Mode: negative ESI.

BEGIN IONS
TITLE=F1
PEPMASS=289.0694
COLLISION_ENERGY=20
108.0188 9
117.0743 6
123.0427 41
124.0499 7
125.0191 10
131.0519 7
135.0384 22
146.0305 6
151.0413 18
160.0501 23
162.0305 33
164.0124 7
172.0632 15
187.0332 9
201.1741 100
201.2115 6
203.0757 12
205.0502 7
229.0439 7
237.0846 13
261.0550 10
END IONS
The ion is C15H13O6-. A better scan would help confirm this. Some main peaks are unassigned, so the spectrum may be mixed. Elutes at 0.3 min.

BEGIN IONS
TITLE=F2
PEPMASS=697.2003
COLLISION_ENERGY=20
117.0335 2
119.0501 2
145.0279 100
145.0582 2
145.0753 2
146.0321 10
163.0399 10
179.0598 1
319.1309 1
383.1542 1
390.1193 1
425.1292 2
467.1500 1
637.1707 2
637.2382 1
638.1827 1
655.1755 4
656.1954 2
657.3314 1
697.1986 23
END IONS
Ranked ion formulas (unconfirmed): C32H33N4O14- 0.08. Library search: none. Elutes at 0.3 min.

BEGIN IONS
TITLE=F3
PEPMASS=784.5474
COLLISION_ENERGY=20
100.8773 1
140.0084 2
145.9513 5
196.0406 2
255.2306 26
256.2281 5 C15H30NO2-
257.2289 3
348.3564 1
349.2754 100 C22H37O3-
350.2800 25
351.2748 1
351.2994 2
452.2650 3
452.2882 2
501.6087 1
528.3222 2
530.3177 1
784.5547 38 C43H79NO9P- precursor
END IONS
A weak lead: PE 38:3;O, C43H80NO9P, [M-H]-. Elutes at 4.5 min.

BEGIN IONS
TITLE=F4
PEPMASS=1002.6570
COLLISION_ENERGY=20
100.9251 1
100.9349 11
101.9354 8
156.9319 3
156.9764 1
158.9525 1
158.9770 100 CH3O9-
159.0110 2
159.0417 2
159.0813 1
159.1146 1
159.9745 26
160.1044 2
160.9798 4
255.2310 2
278.2094 2
279.2177 2
279.2465 2
489.4005 1
683.9638 1
937.5455 2
1002.6581 29 C51H96F3NO12P- precursor
END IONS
Best ion formula, uncertain: C51H96F3NO12P-. Another ion of the same compound would help confirm this. Elutes at 5.3 min.

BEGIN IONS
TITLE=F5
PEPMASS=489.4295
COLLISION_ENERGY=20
376.6551 2
445.4413 100 C29H58NaO- (loss of CO2)
445.5455 1
446.4432 41
447.4258 26
448.4225 8
489.4276 30 C30H58NaO3- precursor
END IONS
Best ion formula, uncertain: C30H58NaO3-. Another ion of the same compound would help confirm this. Elutes at 5.5 min.

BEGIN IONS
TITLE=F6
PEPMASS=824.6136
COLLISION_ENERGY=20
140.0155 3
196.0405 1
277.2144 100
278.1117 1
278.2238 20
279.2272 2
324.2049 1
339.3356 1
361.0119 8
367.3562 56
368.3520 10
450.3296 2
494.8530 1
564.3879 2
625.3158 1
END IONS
The ion is C47H87NO8P-. Elutes at 5.8 min.

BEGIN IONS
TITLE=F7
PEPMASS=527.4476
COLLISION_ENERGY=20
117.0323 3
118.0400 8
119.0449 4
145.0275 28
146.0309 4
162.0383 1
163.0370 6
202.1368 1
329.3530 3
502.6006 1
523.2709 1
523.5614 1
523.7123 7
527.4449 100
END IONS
Best ion formula, uncertain: C35H59O3-. Another ion of the same compound would help confirm this. Elutes at 5.9 min.

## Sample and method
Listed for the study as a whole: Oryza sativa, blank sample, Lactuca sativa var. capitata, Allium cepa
Acquired on: Waters Xevo G2 Q-Tof
Sample metadata: tissue: pericarp; organism: Musa x paradisiaca
Study: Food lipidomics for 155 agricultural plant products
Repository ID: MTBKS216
